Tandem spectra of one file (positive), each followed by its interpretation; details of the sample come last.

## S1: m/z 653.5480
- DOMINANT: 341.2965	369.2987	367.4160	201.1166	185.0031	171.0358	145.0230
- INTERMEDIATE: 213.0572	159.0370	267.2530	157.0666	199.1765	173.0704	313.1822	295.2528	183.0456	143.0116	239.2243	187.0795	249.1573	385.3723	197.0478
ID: The ion is C43H73O4+. This scan alone may not settle the call. Some main peaks are unassigned, so the spectrum may be mixed. RT 50.7 min.

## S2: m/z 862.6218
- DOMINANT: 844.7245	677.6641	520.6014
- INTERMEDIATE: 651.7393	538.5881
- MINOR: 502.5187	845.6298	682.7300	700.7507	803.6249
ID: The ion is C46H88NO13+. This scan alone may not settle the call. Some main peaks are unassigned, so the spectrum may be mixed. RT 50.6 min.

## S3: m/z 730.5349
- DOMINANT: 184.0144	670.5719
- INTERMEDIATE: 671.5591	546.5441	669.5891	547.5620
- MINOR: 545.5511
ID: Tentative composition C40H77NO8P+. This scan alone may not settle the call. Some main peaks are unassigned, so the spectrum may be mixed. RT 50.7 min.

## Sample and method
Sample origin: Homo sapiens
Acquired on: LTQ Orbitrap Velos
Sample: material: Calu-3 2B4 cells; method: lipidomics, positive mode; time: 0 hours; treatment: MERS-CoV delta4b mutant infection
Data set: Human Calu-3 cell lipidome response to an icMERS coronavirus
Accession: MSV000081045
